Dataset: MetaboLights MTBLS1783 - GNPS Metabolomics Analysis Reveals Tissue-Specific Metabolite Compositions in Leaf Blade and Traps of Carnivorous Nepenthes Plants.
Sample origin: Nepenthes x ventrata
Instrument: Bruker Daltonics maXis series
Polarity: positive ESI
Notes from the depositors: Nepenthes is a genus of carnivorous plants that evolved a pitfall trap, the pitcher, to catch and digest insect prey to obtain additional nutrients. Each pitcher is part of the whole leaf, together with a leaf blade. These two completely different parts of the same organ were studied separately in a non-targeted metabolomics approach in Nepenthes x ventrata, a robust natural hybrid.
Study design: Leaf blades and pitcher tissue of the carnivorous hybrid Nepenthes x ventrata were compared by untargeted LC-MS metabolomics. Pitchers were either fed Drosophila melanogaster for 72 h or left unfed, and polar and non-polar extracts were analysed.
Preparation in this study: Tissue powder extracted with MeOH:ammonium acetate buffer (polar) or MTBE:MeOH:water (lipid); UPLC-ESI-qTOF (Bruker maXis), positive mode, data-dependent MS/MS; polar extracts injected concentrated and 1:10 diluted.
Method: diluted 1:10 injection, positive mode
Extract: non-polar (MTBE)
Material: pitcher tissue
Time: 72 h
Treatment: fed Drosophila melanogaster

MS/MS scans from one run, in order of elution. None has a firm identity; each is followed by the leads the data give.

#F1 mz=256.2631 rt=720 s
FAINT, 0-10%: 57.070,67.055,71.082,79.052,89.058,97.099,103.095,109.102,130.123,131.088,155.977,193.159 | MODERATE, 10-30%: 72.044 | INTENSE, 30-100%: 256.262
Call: Tentative composition C16H34NO+.
Assigned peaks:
  256.262 = C16H34NO+ (precursor)
  130.123 = C7H16NO+
  109.102 = C8H13+
  97.099 = C7H13+
  72.044 = C3H6NO+
  67.055 = C5H7+
  57.070 = C4H9+

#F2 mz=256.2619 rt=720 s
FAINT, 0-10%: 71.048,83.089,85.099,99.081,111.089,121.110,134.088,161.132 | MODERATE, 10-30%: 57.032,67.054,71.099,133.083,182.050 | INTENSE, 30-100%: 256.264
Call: Ion formula C16H34NO+; adduct and structure open. A better scan would help confirm this.

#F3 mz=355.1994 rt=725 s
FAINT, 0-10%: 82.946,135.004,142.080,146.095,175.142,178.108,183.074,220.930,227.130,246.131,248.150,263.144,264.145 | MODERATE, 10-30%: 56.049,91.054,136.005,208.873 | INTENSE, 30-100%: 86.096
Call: Ion formula C21H27N2O3+; adduct and structure open. A better scan would help confirm this.
Assigned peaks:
  263.144 = C19H19O+ (C2H8N2O2 lost)
  183.074 = C8H11N2O3+
  175.142 = C8H19N2O2+
  146.095 = C10H12N+
  91.054 = C7H7+
  86.096 = C5H12N+
  56.049 = C3H6N+

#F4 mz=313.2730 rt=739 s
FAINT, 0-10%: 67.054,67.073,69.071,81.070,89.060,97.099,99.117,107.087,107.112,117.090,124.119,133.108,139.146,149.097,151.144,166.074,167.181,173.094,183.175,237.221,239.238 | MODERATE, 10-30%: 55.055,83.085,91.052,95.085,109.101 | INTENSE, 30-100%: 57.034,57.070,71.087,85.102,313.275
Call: Likely the lipid MG 16:0 (C19H38O4, [M+H-H2O]+).
Assigned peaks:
  313.275 = C19H37O3+ (precursor)
  237.221 = C16H29O+ (C3H8O2 lost)
  183.175 = C12H23O+
  139.146 = C10H19+
  117.090 = C6H13O2+
  109.101 = C8H13+
  99.117 = C7H15+
  97.099 = C7H13+
  95.085 = C7H11+
  91.052 = C7H7+
  85.102 = C6H13+
  83.085 = C6H11+
  81.070 = C6H9+
  67.054 = C5H7+
  57.070 = C4H9+
  57.034 = C3H5O+
  55.055 = C4H7+

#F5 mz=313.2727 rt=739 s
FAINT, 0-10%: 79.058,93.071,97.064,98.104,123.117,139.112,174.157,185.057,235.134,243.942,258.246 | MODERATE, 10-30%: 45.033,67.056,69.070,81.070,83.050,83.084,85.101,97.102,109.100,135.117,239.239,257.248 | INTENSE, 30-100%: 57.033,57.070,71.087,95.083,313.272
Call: Likely the lipid MG 16:0 (C19H38O4, [M+H-H2O]+).
Assigned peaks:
  313.272 = C19H37O3+ (precursor)
  257.248 = C16H33O2+ (C3H4O lost)
  139.112 = C9H15O+
  135.117 = C10H15+
  123.117 = C9H15+
  109.100 = C8H13+
  97.102 = C7H13+
  97.064 = C6H9O+
  85.101 = C6H13+
  83.084 = C6H11+
  83.050 = C5H7O+
  81.070 = C6H9+
  71.087 = C5H11+
  69.070 = C5H9+
  57.070 = C4H9+
  57.033 = C3H5O+
  45.033 = C2H5O+

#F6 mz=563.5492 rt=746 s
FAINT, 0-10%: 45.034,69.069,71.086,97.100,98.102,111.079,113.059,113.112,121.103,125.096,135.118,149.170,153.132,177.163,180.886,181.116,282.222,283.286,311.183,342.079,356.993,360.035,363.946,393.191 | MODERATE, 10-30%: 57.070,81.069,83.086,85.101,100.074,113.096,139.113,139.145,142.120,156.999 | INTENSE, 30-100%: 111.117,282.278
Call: Tentative composition C36H71N2O2+.
Assigned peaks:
  282.278 = C18H36NO+
  177.163 = C13H21+
  125.096 = C8H13O+
  113.096 = C7H13O+
  113.059 = C6H9O2+
  111.117 = C8H15+
  111.079 = C7H11O+
  100.074 = C5H10NO+
  97.100 = C7H13+
  85.101 = C6H13+
  83.086 = C6H11+
  81.069 = C6H9+
  71.086 = C5H11+
  69.069 = C5H9+
  57.070 = C4H9+
  45.034 = C2H5O+

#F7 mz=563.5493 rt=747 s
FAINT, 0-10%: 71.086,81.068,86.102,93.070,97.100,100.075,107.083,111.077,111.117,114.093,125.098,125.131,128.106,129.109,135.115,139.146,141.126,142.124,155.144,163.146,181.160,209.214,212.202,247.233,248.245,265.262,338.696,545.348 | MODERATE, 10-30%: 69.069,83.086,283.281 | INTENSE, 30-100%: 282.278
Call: Tentative composition C36H71N2O2+.
Assigned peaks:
  282.278 = C18H36NO+
  265.262 = C17H33N2+
  212.202 = C13H26NO+
  155.144 = C10H19O+
  135.115 = C10H15+
  125.131 = C9H17+
  111.117 = C8H15+
  100.075 = C5H10NO+
  97.100 = C7H13+
  93.070 = C7H9+
  83.086 = C6H11+
  81.068 = C6H9+
  71.086 = C5H11+
  69.069 = C5H9+

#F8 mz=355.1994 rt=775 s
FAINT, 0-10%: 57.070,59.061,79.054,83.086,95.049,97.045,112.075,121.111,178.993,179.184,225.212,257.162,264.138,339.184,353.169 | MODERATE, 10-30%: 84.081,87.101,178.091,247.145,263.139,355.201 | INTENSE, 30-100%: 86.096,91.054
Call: Ion formula C21H27N2O3+; adduct and structure open. A better scan would help confirm this.
Assigned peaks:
  355.201 = C21H27N2O3+ (precursor)
  264.138 = C18H18NO+ (C3H9NO2 lost)
  263.139 = C14H19N2O3+ (C7H8 lost)
  257.162 = C16H21N2O+ (C5H6O2 lost)
  112.075 = C6H10NO+
  95.049 = C6H7O+
  91.054 = C7H7+
  86.096 = C5H12N+
  84.081 = C5H10N+
  83.086 = C6H11+
  79.054 = C6H7+
  59.061 = C2H7N2+
  57.070 = C4H9+
